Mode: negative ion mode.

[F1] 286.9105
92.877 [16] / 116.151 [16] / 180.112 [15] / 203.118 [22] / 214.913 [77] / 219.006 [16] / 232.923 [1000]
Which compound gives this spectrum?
Reads as inorganic or metal-containing ion. Observed at 1.0 min. Energy setting: 30.

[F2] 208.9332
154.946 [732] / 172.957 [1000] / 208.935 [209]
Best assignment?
Ion formula C7H4Cl3O-; adduct and structure open. A better scan would help confirm this. Observed at 1.0 min. Energy setting: 30.
Fragment ions: 172.957 C7H3Cl2O- (loss of HCl)

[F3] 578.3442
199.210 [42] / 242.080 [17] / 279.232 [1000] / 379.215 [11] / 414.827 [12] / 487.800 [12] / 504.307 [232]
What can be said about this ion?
Tentatively the lipid LPC 18:2 (C26H50NO7P, [M+CH3COO]-). Observed at 1.1 min. Energy setting: 30.
Fragment ions: 279.232 C18H31O2- | 504.307 C25H47NO7P- (loss of C3H6O2)

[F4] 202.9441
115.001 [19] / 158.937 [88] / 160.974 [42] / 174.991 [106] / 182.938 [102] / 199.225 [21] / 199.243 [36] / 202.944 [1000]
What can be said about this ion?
Reads as inorganic or metal-containing ion. Observed at 1.1 min. Energy setting: 30.

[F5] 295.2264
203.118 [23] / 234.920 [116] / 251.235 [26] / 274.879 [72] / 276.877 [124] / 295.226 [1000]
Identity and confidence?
Ion formula C18H31O3-; adduct and structure open. A better scan would help confirm this. Observed at 1.1 min. Energy setting: 30.

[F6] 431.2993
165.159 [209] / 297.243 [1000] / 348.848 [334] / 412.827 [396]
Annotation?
Ion formula probably C23H43O7-. Observed at 1.1 min. Energy setting: 30.
Fragment ions: 297.243 C18H33O3-

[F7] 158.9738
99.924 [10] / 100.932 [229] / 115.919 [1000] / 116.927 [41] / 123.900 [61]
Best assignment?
Reads as inorganic or metal-containing ion. Observed at 1.1 min. Energy setting: 30.

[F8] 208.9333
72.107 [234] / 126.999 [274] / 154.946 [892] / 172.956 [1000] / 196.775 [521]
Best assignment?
C7H4Cl3O-; most likely C7H5Cl3O as [M-H]-. No structure assigned. A better scan would help confirm this. Observed at 1.1 min. Energy setting: 30.
Fragment ions: 172.956 C7H3Cl2O- (loss of HCl)

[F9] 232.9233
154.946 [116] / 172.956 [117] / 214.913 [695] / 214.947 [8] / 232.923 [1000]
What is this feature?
Reads as inorganic or metal-containing ion. Observed at 1.1 min. Energy setting: 30.

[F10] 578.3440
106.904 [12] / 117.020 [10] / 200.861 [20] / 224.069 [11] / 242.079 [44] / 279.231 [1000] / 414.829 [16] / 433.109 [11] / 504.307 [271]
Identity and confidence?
Probably LPC 18:2, C26H50NO7P, as [M+CH3COO]-. Observed at 1.1 min. Energy setting: 30.
Fragment ions: 279.231 C18H31O2- | 504.307 C25H47NO7P- (loss of C3H6O2)

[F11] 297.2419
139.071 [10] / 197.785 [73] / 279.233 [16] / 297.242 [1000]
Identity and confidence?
Ion formula probably C18H33O3-. May be an in-source fragment. Observed at 1.1 min. Energy setting: 30.

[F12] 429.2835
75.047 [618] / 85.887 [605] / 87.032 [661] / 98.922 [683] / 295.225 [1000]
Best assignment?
Ion formula probably C23H41O7-. Much of the strong signal is not assigned to this ion. Observed at 1.1 min. Energy setting: 30.

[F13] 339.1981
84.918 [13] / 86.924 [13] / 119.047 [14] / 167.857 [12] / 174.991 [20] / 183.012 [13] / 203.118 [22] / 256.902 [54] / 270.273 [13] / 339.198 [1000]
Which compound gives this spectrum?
Ion formula probably C19H31O3S-. A better scan would help confirm this. Observed at 1.1 min. Energy setting: 30.

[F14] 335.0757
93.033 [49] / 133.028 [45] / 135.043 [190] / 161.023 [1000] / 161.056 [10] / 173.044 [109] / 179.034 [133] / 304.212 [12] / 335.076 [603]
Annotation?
C16H15O8-; most likely C16H16O8 as [M-H]-. No structure assigned. Class: Cinnamic acids and derivatives. Observed at 1.1 min. Energy setting: 30.
Fragment ions: 93.033 C6H5O- | 133.028 C8H5O2- | 135.043 C8H7O2- | 161.023 C9H5O3- | 173.044 C7H9O5- | 179.034 C9H7O4- | 335.076 C16H15O8- precursor
Possible structures for C16H16O8 [M-H]- (probability): 3-Caffeoylquinic acid lactone, O=C(C=Cc1ccc(O)c(O)c1)OC1CC2(O)CC(OC2=O)C1O (10%) | 4-Caffeoyl-1,5-quinide, O=C(C=Cc1ccc(O)c(O)c1)OC1C(O)CC2(O)CC1OC2=O (9%) | 4-o-caffeoylshikimic acid, O=C(C=Cc1ccc(O)c(O)c1)OC1C(O)C=C(C(=O)O)CC1O (4%) | Dactylifric acid, O=C(C=Cc1ccc(O)c(O)c1)OC1C=C(C(=O)O)CC(O)C1O (4%) | O=C(C=Cc1ccc(O)c(O)c1)OC1CC2(O)CC(O)C1OC2=O (3%) | none of these (70%)

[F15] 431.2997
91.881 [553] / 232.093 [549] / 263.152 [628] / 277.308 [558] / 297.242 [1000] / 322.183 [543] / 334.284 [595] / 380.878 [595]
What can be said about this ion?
Ion formula probably C23H43O7-. Observed at 1.1 min. Energy setting: 30.

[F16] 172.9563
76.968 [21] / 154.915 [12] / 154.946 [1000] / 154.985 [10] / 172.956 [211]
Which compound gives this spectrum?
Ion formula probably C7H3Cl2O-. May be an in-source fragment. Observed at 1.1 min. Energy setting: 30.

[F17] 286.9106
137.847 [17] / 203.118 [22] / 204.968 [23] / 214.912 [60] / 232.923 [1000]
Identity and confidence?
Reads as metal adduct ion. Observed at 1.1 min. Energy setting: 30.

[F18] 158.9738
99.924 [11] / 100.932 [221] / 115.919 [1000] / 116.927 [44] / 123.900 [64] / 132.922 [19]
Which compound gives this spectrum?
Reads as inorganic or metal-containing ion. Observed at 1.1 min. Energy setting: 30.

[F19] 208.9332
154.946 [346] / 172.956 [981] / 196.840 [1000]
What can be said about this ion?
Ion formula probably C7H4Cl3O-. Observed at 1.1 min. Energy setting: 30.
Fragment ions: 172.956 C7H3Cl2O- (loss of HCl)

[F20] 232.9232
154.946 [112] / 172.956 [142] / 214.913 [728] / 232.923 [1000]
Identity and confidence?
Reads as inorganic or metal-containing ion. Observed at 1.1 min. Energy setting: 30.

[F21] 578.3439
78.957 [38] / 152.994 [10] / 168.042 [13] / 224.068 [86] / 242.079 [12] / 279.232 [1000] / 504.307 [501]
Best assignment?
Probably LPC 18:2, C26H50NO7P, as [M+CH3COO]-. Observed at 1.1 min. Energy setting: 30.
Fragment ions: 224.068 C7H15NO5P- | 279.232 C18H31O2- | 504.307 C25H47NO7P- (loss of C3H6O2)

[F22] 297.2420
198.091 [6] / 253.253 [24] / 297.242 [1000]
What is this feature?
Ion formula C18H33O3-; adduct and structure open. Class: Fatty Acyls. A better scan would help confirm this. Observed at 1.1 min. Energy setting: 30.
Fragment ions: 253.253 C17H33O- (loss of CO2) | 297.242 C18H33O3- precursor

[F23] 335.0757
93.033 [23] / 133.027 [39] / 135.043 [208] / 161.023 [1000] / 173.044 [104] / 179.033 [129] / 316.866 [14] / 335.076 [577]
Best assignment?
C16H15O8-; most likely C16H16O8 as [M-H]-. No structure assigned. Class: Cinnamic acids and derivatives. Observed at 1.2 min. Energy setting: 30.
Fragment ions: 135.043 C8H7O2- | 161.023 C9H5O3- | 173.044 C7H9O5- | 179.033 C9H7O4- | 335.076 C16H15O8- precursor
Possible structures for C16H16O8 [M-H]- (probability): 3-Caffeoylquinic acid lactone, O=C(C=Cc1ccc(O)c(O)c1)OC1CC2(O)CC(OC2=O)C1O (10%) | 4-Caffeoyl-1,5-quinide, O=C(C=Cc1ccc(O)c(O)c1)OC1C(O)CC2(O)CC1OC2=O (9%) | 4-o-caffeoylshikimic acid, O=C(C=Cc1ccc(O)c(O)c1)OC1C(O)C=C(C(=O)O)CC1O (4%) | Dactylifric acid, O=C(C=Cc1ccc(O)c(O)c1)OC1C=C(C(=O)O)CC(O)C1O (4%) | O=C(C=Cc1ccc(O)c(O)c1)OC1CC2(O)CC(O)C1OC2=O (3%) | none of these (70%)

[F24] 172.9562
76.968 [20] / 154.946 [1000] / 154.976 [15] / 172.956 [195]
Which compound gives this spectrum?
Ion formula probably C7H3Cl2O-. May be an in-source fragment. Observed at 1.2 min. Energy setting: 30.

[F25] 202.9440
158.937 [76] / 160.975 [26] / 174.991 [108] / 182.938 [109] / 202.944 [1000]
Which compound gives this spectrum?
Reads as inorganic or metal-containing ion. Observed at 1.2 min. Energy setting: 30.

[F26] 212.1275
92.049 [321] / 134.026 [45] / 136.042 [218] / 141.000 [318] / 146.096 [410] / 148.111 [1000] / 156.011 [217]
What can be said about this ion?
Mass differences fit CH2O2 + H2O to 148.111. Tentative formulas, best first: C11H18NO3- (score 0.66, explains 56%). If right, neutral C11H19NO3, [M-H]-. Under C11H18NO3-: fragment formulas: 148.111 C10H14N-, 146.096 C10H12N-, 92.049 C6H6N-. The spectrum may be mixed. Observed at 1.2 min. Energy setting: 30.

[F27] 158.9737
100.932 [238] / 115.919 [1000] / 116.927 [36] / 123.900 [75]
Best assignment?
Reads as inorganic or metal-containing ion. Observed at 1.2 min. Energy setting: 30.

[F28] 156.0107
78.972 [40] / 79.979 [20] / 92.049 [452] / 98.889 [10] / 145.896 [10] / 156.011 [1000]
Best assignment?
Tentative formulas, best first: C6H6NO2S- (score 0.62, explains 84%). If right, neutral C6H7NO2S, [M-H]-. Observed at 1.2 min. Energy setting: 30.

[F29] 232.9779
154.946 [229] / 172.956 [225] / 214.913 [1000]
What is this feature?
Reads as inorganic or metal-containing ion. The spectrum may be mixed. Observed at 1.2 min. Energy setting: 30.

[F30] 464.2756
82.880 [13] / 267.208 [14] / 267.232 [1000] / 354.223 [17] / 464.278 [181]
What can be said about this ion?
Probably LPE 17:1, C22H44NO7P, as [M-H]-. Observed at 1.2 min. Energy setting: 30.
Fragment ions: 267.232 C17H31O2- | 464.278 C22H43NO7P- precursor

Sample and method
Species: Homo sapiens
Acquired on: Thermo Q Exactive Plus Orbitrap
Study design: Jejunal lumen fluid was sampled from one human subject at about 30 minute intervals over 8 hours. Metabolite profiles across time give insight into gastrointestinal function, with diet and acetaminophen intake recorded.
Method: CSH, negative mode
Time: time point 8
Material: jejunum lumen supernatant
Run details: factor: Time point 8
Data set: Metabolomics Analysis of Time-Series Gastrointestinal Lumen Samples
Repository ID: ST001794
